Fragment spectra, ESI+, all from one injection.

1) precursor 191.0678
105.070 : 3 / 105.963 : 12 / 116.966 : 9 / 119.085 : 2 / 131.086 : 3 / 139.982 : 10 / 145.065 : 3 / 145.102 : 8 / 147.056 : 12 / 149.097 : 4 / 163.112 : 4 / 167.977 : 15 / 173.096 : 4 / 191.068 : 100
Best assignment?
The ion is C9H12NaO3+. Another ion of the same compound would help confirm this. Observed at 216 s.

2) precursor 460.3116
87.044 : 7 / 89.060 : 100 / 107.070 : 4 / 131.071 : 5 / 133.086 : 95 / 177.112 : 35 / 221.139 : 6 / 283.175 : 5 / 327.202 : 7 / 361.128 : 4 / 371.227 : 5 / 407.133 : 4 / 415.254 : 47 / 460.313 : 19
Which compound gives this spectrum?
[M+NH4]+ of C20H42O10; best candidate, uncertain: PEG-10EO, CCOCCOCCOCCOCCOCCOCCOCCOCCOCCO. Likely class: Organooxygen compounds. Observed at 232 s.
Candidates for C20H42O10 [M+NH4]+, with the chance of each: PEG-10EO, CCOCCOCCOCCOCCOCCOCCOCCOCCOCCO 0.54; other 0.46
Peak assignments: 87.044 C4H7O2+; 89.060 C4H9O2+; 107.070 C4H11O3+; 131.071 C6H11O3+; 133.086 C6H13O3+; 177.112 C8H17O4+; 221.139 C10H21O5+; 283.175 C12H27O7+; 327.202 C14H31O8+; 415.254 C18H39O10+ (C2H7N lost); 460.313 C20H46NO10+ (precursor)

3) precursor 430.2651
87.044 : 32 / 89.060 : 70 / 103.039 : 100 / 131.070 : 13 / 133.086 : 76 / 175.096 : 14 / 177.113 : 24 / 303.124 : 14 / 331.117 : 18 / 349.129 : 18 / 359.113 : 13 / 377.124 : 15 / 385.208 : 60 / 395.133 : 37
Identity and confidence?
Likely formula C18H36O10 ([M+NH4]+, ion C18H40NO10+). Observed at 222 s.
Candidates for C18H36O10 [M+NH4]+, with the chance of each: CCOC(=O)COCCOCCOCCOCCOCCOCCOCCO 0.35; COC(=O)CCOCCOCCOCCOCCOCCOCCOCCO 0.13; other 0.52
Peak assignments: 87.044 C4H7O2+; 89.060 C4H9O2+; 103.039 C4H7O3+; 131.070 C6H11O3+; 133.086 C6H13O3+; 175.096 C8H15O4+; 177.113 C8H17O4+; 385.208 C16H33O10+ (C2H7N lost)

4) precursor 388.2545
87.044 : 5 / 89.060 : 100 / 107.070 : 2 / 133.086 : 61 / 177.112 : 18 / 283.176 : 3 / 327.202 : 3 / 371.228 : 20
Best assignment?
[M+NH4]+ of C16H34O9; best candidate, uncertain: Octaethylene glycol, OCCOCCOCCOCCOCCOCCOCCOCCO. Likely class: Organooxygen compounds. Observed at 215 s.
Candidates for C16H34O9 [M+NH4]+, with the chance of each: Octaethylene glycol, OCCOCCOCCOCCOCCOCCOCCOCCO 0.59; other 0.41
Peak assignments: 87.044 C4H7O2+; 89.060 C4H9O2+; 133.086 C6H13O3+; 177.112 C8H17O4+; 371.228 C16H35O9+ (NH3 lost)

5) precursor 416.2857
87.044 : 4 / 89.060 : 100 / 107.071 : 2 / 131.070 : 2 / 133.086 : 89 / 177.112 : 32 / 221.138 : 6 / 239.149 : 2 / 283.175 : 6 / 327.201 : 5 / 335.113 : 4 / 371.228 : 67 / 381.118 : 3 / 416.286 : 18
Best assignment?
Likely formula C18H38O9 ([M+NH4]+, ion C18H42NO9+). Likely class: Organooxygen compounds. Observed at 217 s.
Candidates for C18H38O9 [M+NH4]+, with the chance of each: 3,6,9,12,15,18,21,24-octaoxahexacosan-1-ol, CCOCCOCCOCCOCCOCCOCCOCCOCCO 0.41; other 0.59
Peak assignments: 89.060 C4H9O2+; 133.086 C6H13O3+; 177.112 C8H17O4+; 221.138 C10H21O5+; 283.175 C12H27O7+; 327.201 C14H31O8+ (C4H11NO lost); 371.228 C16H35O9+ (C2H7N lost); 416.286 C18H42NO9+ (precursor)

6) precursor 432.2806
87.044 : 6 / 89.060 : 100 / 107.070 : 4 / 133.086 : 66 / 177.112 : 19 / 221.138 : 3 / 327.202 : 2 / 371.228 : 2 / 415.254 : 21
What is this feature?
Likely Nonaethylene glycol, OCCOCCOCCOCCOCCOCCOCCOCCOCCO (C18H38O10, [M+NH4]+). Likely class: Organooxygen compounds. Observed at 231 s.
Candidates for C18H38O10 [M+NH4]+, with the chance of each: Nonaethylene glycol, OCCOCCOCCOCCOCCOCCOCCOCCOCCO 0.72; other 0.28
Peak assignments: 87.044 C4H7O2+; 89.060 C4H9O2+; 133.086 C6H13O3+; 177.112 C8H17O4+; 415.254 C18H39O10+ (NH3 lost)

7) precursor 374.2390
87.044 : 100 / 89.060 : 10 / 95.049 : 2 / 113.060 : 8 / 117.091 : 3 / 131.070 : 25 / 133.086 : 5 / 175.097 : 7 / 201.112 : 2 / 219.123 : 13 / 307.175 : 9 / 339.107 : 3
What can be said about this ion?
Likely formula C15H32O9 ([M+NH4]+, ion C15H36NO9+). Likely class: Organooxygen compounds. This scan alone may not settle the call. Observed at 210 s.
Candidates for C15H32O9 [M+NH4]+, with the chance of each: OCCOCCOCCOCCOCCOCCOCC(O)CO 0.13; other 0.87
Peak assignments: 87.044 C4H7O2+; 89.060 C4H9O2+; 113.060 C6H9O2+; 131.070 C6H11O3+; 133.086 C6H13O3+; 175.097 C8H15O4+; 307.175 C14H27O7+ (CH9NO2 lost)

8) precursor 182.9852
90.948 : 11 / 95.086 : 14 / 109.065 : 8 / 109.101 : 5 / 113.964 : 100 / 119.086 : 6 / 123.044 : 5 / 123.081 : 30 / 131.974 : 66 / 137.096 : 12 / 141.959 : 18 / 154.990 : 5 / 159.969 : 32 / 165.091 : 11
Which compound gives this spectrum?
Reads as inorganic or metal-containing ion. This scan alone may not settle the call. Observed at 222 s.

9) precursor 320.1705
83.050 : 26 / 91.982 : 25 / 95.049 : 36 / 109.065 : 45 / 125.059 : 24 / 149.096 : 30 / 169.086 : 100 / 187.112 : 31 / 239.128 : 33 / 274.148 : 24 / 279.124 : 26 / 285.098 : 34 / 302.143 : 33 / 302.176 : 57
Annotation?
Small ions: 169.086 C9H13O3+, 125.059 C7H9O2+, 109.065 C7H9O+, 95.049 C6H7O+, 83.050 C5H7O+. Observed at 234 s.

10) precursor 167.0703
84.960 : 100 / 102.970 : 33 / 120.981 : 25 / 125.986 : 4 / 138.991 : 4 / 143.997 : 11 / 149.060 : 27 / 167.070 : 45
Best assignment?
The ion is C9H11O3+. Possibly formed in the source. Much of the strong signal is not assigned to this ion. Observed at 230 s.

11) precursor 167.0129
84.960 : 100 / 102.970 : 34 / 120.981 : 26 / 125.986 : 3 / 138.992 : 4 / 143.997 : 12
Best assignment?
Reads as inorganic or metal-containing ion. Observed at 209 s.

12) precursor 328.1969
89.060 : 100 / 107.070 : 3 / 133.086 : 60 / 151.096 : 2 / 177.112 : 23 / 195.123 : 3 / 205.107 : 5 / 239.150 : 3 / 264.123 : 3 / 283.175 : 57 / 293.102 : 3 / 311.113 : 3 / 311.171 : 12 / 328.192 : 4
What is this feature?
Likely O=COCCOCCOCCOCCOCCOCCO (C13H26O8, [M+NH4]+). Observed at 221 s.
Candidates for C13H26O8 [M+NH4]+, with the chance of each: O=COCCOCCOCCOCCOCCOCCO 0.71; other 0.29
Peak assignments: 89.060 C4H9O2+; 133.086 C6H13O3+; 177.112 C8H17O4+; 283.175 C12H27O7+ (CH3NO lost)

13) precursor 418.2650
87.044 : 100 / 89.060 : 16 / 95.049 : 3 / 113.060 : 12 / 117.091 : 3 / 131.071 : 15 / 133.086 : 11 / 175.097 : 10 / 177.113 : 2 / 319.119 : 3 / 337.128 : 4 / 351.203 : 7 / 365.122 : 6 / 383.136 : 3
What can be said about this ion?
[M+NH4]+ of C17H36O10; a weak lead is COC(O)COCCOCCOCCOCCOCCOCCOCCO or something close to it. Observed at 226 s.
Candidates for C17H36O10 [M+NH4]+, with the chance of each: COC(O)COCCOCCOCCOCCOCCOCCOCCO 0.17; other 0.83
Peak assignments: 87.044 C4H7O2+; 89.060 C4H9O2+; 113.060 C6H9O2+; 131.071 C6H11O3+; 133.086 C6H13O3+; 175.097 C8H15O4+; 351.203 C16H31O8+ (CH9NO2 lost)

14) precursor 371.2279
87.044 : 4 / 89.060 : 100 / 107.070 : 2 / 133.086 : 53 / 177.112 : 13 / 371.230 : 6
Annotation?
[M+H]+ of C16H34O9; best candidate, uncertain: Octaethylene glycol, OCCOCCOCCOCCOCCOCCOCCOCCO. Likely class: Organooxygen compounds. Observed at 216 s.
Candidates for C16H34O9 [M+H]+, with the chance of each: Octaethylene glycol, OCCOCCOCCOCCOCCOCCOCCOCCO 0.70; other 0.30
Peak assignments: 89.060 C4H9O2+; 133.086 C6H13O3+; 177.112 C8H17O4+; 371.230 C16H35O9+ (precursor)

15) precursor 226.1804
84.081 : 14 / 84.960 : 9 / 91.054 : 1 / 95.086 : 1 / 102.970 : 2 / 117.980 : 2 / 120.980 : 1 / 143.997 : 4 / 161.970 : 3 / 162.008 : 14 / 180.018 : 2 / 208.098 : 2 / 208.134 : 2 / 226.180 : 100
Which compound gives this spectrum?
Tentative composition C13H24NO2+. Observed at 207 s.

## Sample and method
Source given for the study: environmental samples
MS platform: Q Exactive
Sample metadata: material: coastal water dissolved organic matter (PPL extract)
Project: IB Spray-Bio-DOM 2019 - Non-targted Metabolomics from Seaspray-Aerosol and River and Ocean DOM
